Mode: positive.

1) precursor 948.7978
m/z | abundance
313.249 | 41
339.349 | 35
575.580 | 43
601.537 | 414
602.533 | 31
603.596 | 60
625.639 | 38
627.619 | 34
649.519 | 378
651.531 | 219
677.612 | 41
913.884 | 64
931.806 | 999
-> Assigned ions: 649.519 C43H69O4+, 601.537 C36H73O6+. Composition C61H106NO6+; not identified further. Likely class: Glycerolipids. (p = 0.97). Retention time: 66.1 min.

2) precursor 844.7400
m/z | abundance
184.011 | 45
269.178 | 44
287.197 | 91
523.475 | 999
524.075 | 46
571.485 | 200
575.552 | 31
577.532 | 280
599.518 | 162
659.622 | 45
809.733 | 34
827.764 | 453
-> Ion formula probably C53H98NO6+. A better scan would help confirm this. Retention time: 66.0 min.

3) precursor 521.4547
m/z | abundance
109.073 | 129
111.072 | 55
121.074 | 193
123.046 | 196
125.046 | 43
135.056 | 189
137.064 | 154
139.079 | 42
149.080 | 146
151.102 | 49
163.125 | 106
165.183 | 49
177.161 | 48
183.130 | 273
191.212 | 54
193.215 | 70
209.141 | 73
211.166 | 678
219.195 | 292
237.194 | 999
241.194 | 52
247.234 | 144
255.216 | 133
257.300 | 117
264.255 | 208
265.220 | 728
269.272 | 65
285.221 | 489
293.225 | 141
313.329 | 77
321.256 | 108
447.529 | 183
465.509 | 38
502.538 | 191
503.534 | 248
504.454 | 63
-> Composition C33H61O4+; not identified further. A better scan would help confirm this. Some main peaks are unassigned, so the spectrum may be mixed. Retention time: 66.0 min.

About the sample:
Source: Homo sapiens
Instrument: LTQ Orbitrap Velos
Preparation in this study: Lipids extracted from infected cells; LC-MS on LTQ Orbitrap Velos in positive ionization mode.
Time: 36 h post-infection
Material: cells
Treatment: icSARS-CoV infection
Method: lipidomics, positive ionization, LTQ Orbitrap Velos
Dose: MOI 5
Strain: 2B4
Project: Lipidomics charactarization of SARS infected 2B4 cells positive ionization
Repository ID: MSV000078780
